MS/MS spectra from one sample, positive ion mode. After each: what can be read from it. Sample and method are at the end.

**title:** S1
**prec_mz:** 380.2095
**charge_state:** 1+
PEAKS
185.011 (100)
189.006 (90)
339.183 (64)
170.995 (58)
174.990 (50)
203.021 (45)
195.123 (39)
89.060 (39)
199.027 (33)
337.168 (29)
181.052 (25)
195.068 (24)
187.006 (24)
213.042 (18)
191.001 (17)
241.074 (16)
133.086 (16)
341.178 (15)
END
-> Likely metal adduct ion. This scan alone may not settle the call. Elutes at 6.8 min.

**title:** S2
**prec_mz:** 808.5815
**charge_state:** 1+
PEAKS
184.073 (100)
146.982 (61) = C2H5NaO4P+
86.097 (39) = C5H12N+
81.070 (8) = C6H9+
95.086 (7) = C7H11+
125.000 (7)
207.999 (5) = C3H8NNaO6P+
185.077 (5)
67.055 (5) = C5H7+
END
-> Best ion formula, uncertain: C44H84NNaO8P+. Elutes at 6.8 min.

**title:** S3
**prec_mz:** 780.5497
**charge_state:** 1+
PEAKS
146.982 (100) = C2H5NaO4P+
184.073 (76)
86.097 (69) = C5H12N+
95.086 (10) = C7H11+
81.070 (10) = C6H9+
67.055 (8) = C5H7+
57.070 (6) = C4H9+
69.070 (5) = C5H9+
71.073 (5)
109.101 (5) = C8H13+
END
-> Likely formula C42H80NO8P ([M+Na]+, ion C42H80NNaO8P+). This scan alone may not settle the call. Elutes at 6.9 min.

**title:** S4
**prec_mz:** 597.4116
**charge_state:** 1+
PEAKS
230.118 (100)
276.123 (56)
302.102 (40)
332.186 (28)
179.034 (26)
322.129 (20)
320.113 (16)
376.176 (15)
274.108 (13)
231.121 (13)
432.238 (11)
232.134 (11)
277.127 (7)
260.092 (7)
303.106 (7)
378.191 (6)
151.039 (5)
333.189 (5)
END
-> Best ion formula, uncertain: C35H58NaO6+. This ion alone may not settle the call. Some main peaks are unassigned, so the spectrum may be mixed. Elutes at 6.8 min.

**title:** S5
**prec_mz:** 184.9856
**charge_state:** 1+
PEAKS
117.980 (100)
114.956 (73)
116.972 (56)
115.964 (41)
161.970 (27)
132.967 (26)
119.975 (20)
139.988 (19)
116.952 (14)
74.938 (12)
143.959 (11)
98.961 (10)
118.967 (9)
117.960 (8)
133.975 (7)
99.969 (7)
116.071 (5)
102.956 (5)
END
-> Likely inorganic or metal-containing ion. Elutes at 6.8 min.

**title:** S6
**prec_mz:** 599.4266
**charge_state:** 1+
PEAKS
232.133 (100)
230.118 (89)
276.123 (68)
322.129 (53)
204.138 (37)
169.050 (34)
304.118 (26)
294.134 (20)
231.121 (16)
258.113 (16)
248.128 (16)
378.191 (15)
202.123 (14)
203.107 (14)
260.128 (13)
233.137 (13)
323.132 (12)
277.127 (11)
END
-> Low-mass fragments fit 169.050 C8H9O4+. Elutes at 6.8 min.

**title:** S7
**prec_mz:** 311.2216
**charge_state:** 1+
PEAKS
60.045 (100)
275.201 (22) = C18H27O2+
95.086 (17) = C7H11+
81.070 (17) = C6H9+
293.211 (14) = C18H29O3+
125.096 (13) = C8H13O+
69.070 (11) = C5H9+
93.070 (11) = C7H9+
109.101 (11) = C8H13+
131.086 (11) = C10H11+
57.070 (11) = C4H9+
107.086 (10) = C8H11+
67.055 (10) = C5H7+
121.101 (9) = C9H13+
71.086 (9) = C5H11+
119.086 (9) = C9H11+
91.054 (9) = C7H7+
111.081 (9) = C7H11O+
END
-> Composition C18H31O4+; not identified further. Elutes at 6.9 min.

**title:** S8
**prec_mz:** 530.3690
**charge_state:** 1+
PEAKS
181.050 (100) = C9H9O4+
253.071 (95) = C12H13O6+
163.075 (60) = C10H11O2+
209.081 (51) = C11H13O4+
207.065 (49) = C11H11O4+
235.060 (33) = C12H11O5+
161.060 (27) = C10H9O2+
309.133 (22)
225.076 (22) = C11H13O5+
179.070 (18) = C10H11O3+
181.086 (18) = C10H13O3+
153.055 (16) = C8H9O3+
263.128 (16) = C15H19O4+
254.074 (14)
135.080 (12) = C9H11O+
182.053 (11)
191.070 (11) = C11H11O3+
189.055 (8) = C11H9O3+
END
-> Likely formula C28H48O8 ([M+NH4]+, ion C28H52NO8+). Elutes at 6.9 min.

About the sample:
Source: Homo sapiens
Mass spectrometer: Q Exactive
Study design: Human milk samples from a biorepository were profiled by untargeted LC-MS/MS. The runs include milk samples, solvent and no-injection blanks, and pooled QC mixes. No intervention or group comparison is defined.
Sample metadata: material: human milk
